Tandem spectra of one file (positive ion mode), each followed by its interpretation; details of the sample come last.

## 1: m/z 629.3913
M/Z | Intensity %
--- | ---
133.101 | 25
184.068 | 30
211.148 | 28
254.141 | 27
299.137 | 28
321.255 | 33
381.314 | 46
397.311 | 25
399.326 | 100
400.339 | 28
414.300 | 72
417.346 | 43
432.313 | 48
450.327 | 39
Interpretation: Ion formula probably C33H57O11+. This scan alone may not settle the call. Observed at 291 s.

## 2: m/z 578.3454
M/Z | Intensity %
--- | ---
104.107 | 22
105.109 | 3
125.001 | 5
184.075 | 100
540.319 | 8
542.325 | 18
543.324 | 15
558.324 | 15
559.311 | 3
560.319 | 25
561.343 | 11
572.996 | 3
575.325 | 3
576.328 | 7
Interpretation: Probably PC 20:2;O, C28H52NO9P, as [M+H]+. Observed at 292 s.
Peak assignments: 561.343: C28H52NO8P+•; 542.325: C28H49NO7P+ (loss of 2 H2O); 184.075: C5H15NO4P+; 125.001: C2H6O4P+; 104.107: C5H14NO+

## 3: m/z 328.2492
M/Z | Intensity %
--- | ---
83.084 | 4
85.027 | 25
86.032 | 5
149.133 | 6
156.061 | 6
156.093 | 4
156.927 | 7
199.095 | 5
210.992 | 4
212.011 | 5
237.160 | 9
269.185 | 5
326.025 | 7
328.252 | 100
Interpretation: Ion formula C18H34NO4+; adduct and structure open. This scan alone may not settle the call. Observed at 292 s.

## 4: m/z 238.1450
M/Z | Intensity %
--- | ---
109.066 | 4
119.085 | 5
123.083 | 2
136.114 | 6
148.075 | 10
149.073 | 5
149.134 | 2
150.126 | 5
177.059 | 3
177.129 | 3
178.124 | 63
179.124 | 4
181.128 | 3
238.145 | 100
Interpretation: Ion C13H20NO3+, likely [M+H]+ of C13H19NO3; structure open. This scan alone may not settle the call. Observed at 294 s.
Peak assignments: 238.145: C13H20NO3+ precursor; 178.124: C11H16NO+ (loss of C2H4O2); 177.129: C12H17O+ (loss of CH3NO2); 109.066: C7H9O+ (loss of C6H11NO2)

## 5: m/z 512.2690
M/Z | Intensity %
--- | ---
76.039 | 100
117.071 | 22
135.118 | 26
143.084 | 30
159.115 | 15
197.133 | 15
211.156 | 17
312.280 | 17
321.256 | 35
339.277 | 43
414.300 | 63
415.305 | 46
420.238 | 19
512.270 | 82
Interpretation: Ion formula probably C26H42NO7S+. Observed at 297 s.

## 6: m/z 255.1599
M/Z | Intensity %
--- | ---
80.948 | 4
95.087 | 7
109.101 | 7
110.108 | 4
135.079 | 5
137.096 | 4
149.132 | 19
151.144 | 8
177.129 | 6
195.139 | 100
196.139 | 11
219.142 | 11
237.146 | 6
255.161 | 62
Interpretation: Ion C14H23O4+, likely [M+H]+ of C14H22O4; structure open. Observed at 298 s.
Peak assignments: 255.161: C14H23O4+ precursor; 195.139: C12H19O2+ (loss of C2H4O2); 177.129: C12H17O+ (loss of C2H6O3); 95.087: C7H11+ (loss of C7H12O4)

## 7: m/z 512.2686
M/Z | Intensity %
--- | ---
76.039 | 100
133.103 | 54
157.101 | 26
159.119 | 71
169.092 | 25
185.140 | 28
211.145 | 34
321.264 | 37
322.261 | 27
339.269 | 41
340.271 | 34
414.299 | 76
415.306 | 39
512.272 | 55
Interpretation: Ion formula probably C26H42NO7S+. Observed at 298 s.

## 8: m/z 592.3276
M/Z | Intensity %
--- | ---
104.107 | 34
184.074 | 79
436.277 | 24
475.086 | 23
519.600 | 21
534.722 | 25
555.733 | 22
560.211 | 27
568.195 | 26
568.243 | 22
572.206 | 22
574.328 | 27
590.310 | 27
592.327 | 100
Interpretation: Ion formula probably C28H51NO10P+. Observed at 299 s.

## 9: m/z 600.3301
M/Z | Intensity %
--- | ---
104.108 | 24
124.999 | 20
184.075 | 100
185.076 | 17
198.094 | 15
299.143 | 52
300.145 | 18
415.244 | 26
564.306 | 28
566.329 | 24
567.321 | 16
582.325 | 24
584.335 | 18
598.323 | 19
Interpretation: Tentatively the lipid PC 22:5;O (C30H50NO9P, [M+H]+). Observed at 300 s.
Peak assignments: 582.325: C30H49NO8P+ (loss of H2O); 184.075: C5H15NO4P+; 124.999: C2H6O4P+; 104.108: C5H14NO+

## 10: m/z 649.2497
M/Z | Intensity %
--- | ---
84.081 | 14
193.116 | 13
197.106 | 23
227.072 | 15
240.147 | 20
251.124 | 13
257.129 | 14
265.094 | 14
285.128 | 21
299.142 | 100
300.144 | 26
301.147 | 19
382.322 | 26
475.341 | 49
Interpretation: Fragments with one fitting formula: 84.081 C5H10N+. No confident formula. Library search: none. Observed at 300 s.

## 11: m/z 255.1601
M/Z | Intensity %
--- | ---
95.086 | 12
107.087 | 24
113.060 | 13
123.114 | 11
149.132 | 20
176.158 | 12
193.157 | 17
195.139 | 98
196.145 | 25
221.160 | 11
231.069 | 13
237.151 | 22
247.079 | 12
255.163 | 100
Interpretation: Losses from the precursor: H2O to 237.151, C2H4O2 to 195.139. Candidate ion formulas, none certain: C14H23O4+ (36% of fragment height). Top candidate: [M+H]+ of C14H22O4. Under C14H23O4+: fragments: 195.139 C12H19O2+, 113.060 C6H9O2+, 107.087 C8H11+, 95.086 C7H11+. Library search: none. Observed at 300 s.

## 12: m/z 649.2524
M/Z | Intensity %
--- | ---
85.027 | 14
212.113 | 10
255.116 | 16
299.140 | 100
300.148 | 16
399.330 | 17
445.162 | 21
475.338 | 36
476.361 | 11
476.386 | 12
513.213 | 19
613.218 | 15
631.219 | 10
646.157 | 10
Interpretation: No confident formula. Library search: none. Observed at 301 s.

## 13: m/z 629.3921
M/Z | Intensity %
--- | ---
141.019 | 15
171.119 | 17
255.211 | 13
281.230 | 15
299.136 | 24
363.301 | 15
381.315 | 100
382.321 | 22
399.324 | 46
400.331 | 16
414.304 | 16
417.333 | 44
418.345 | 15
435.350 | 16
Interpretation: Ion formula probably C33H57O11+. This scan alone may not settle the call. Observed at 302 s.

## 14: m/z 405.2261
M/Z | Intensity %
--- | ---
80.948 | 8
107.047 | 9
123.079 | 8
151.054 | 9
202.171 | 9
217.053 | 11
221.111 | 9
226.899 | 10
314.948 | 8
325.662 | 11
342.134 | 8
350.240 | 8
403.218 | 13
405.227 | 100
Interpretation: No confident formula. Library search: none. Observed at 302 s.

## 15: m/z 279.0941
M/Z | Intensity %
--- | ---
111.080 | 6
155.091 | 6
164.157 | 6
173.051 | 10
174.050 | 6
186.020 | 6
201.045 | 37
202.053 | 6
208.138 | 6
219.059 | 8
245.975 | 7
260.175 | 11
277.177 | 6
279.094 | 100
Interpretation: Ion formula C18H16OP+; adduct and structure open. Observed at 304 s.

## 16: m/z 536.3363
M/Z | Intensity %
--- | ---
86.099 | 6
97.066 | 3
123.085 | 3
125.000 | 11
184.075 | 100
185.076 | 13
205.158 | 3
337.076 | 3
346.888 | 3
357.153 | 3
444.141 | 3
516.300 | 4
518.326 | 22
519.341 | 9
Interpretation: Ion C26H51NO8P+, likely [M+H]+ of C26H50NO8P; structure open. Observed at 305 s.
Peak assignments: 518.326: C26H49NO7P+ (loss of H2O); 184.075: C5H15NO4P+; 125.000: C2H6O4P+

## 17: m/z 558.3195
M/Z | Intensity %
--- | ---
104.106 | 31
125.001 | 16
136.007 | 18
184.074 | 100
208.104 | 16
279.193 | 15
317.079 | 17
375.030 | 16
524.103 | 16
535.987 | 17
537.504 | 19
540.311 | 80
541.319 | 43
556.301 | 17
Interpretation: Ion formula probably C26H50NNaO8P+. Another ion of the same compound would help confirm this. Observed at 306 s.
Peak assignments: 540.311: C26H48NNaO7P+ (loss of H2O); 317.079: C11H19NaO7P+; 279.193: C15H28NaO3+

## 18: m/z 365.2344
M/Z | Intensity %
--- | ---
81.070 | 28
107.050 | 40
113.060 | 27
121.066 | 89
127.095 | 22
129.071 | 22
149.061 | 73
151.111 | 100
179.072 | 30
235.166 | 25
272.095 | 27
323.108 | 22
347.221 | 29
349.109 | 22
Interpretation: Ion formula probably C21H33O5+. Observed at 307 s.

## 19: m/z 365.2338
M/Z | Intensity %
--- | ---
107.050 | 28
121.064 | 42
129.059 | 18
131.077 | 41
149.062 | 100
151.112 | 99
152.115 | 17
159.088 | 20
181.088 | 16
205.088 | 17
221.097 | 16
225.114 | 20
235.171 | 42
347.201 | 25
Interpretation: Ion formula probably C21H33O5+. Much of the strong signal is not assigned to this ion. Observed at 308 s.

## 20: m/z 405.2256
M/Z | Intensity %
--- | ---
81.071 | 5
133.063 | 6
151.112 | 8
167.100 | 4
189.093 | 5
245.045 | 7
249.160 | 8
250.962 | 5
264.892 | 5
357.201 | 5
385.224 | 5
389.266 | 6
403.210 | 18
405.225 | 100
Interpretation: Fragments with one fitting formula: 81.071 C6H9+. No confident formula. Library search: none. Observed at 308 s.

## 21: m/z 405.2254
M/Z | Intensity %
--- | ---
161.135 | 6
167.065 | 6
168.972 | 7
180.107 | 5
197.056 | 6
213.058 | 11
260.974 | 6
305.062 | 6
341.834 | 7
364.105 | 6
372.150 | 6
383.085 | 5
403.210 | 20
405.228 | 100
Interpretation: Ion formula probably C21H34NaO6+. Observed at 309 s.

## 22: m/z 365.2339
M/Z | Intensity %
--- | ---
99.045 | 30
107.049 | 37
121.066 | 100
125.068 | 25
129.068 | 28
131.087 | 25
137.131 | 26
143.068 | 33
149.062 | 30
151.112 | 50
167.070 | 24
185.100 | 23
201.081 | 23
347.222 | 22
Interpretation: Ion formula C21H33O5+; adduct and structure open. Much of the strong signal is not assigned to this ion. Observed at 309 s.

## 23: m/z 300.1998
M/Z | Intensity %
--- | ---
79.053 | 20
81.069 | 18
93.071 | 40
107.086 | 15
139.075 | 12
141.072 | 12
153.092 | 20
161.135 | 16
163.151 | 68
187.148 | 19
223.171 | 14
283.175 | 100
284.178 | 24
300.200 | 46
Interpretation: Ion formula probably C16H30NO2S+. This scan alone may not settle the call. Observed at 310 s.

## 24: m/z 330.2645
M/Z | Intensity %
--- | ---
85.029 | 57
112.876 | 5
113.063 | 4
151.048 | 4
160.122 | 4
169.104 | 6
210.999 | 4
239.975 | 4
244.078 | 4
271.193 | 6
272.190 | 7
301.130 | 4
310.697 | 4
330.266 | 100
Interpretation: Ion formula probably C18H36NO4+. Observed at 310 s.
Peak assignments: 330.266: C18H36NO4+ precursor; 271.193: C15H27O4+ (loss of C3H9N); 85.029: C4H5O2+

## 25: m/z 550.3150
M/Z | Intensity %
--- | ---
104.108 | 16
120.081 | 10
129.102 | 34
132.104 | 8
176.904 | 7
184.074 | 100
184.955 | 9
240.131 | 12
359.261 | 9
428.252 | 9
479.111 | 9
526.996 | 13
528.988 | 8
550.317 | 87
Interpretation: Tentatively the lipid PS 20:0 (C26H50NO10P, [M+H-H2O]+). Observed at 311 s.
Peak assignments: 550.317: C26H49NO9P+ precursor; 359.261: C23H35O3+ (loss of C3H14NO6P); 184.074: C5H15NO4P+; 120.081: C8H10N+; 104.108: C5H14NO+

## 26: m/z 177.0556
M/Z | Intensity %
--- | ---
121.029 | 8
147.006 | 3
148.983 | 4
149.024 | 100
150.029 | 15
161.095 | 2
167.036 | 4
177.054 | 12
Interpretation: Ion formula C10H9O3+; adduct and structure open. This scan alone may not settle the call. Observed at 311 s.
Ranked candidates for C10H10O4 [M+H-H2O]+: Monoethyl phthalate, CCOC(=O)c1ccccc1C(=O)O: 32%; something else: 68%
Peak assignments: 177.054: C10H9O3+ precursor; 149.024: C8H5O3+ (loss of C2H4); 121.029: C7H5O2+ (loss of C3H4O)

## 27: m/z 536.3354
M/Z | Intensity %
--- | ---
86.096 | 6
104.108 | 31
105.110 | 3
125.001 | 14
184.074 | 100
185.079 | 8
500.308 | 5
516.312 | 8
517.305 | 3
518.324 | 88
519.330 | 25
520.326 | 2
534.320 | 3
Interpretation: Ion C26H51NO8P+, likely [M+H]+ of C26H50NO8P; structure open. Likely class: Glycerophospholipids. Observed at 312 s.
Peak assignments: 518.324: C26H49NO7P+ (loss of H2O); 184.074: C5H15NO4P+; 125.001: C2H6O4P+; 104.108: C5H14NO+; 86.096: C5H12N+

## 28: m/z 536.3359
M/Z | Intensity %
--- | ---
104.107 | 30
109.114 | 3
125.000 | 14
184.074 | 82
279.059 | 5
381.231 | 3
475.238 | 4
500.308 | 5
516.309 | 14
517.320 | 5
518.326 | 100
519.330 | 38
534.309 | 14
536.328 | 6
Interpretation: Ion C26H51NO8P+, likely [M+H]+ of C26H50NO8P; structure open. Likely class: Glycerophospholipids. Observed at 313 s.
Peak assignments: 518.326: C26H49NO7P+ (loss of H2O); 184.074: C5H15NO4P+; 125.000: C2H6O4P+; 104.107: C5H14NO+

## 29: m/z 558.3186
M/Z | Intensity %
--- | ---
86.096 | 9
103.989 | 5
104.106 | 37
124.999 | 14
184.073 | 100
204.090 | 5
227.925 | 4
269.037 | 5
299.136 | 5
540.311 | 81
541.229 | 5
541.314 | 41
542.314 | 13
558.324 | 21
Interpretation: Ion formula C28H49NO8P+; adduct and structure open. This scan alone may not settle the call. Observed at 313 s.
Peak assignments: 558.324: C28H49NO8P+ precursor; 540.311: C28H47NO7P+ (loss of H2O); 269.037: C15H10O3P+; 184.073: C5H15NO4P+; 86.096: C5H12N+

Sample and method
Species: Homo sapiens
Instrument: maXis 4G
Study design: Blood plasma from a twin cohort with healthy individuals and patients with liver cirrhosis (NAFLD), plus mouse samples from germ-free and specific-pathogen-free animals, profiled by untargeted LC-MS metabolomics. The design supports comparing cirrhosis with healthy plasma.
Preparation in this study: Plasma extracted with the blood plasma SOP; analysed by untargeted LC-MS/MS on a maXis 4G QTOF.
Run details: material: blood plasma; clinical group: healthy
Dataset: Nobel twin study blood plasma
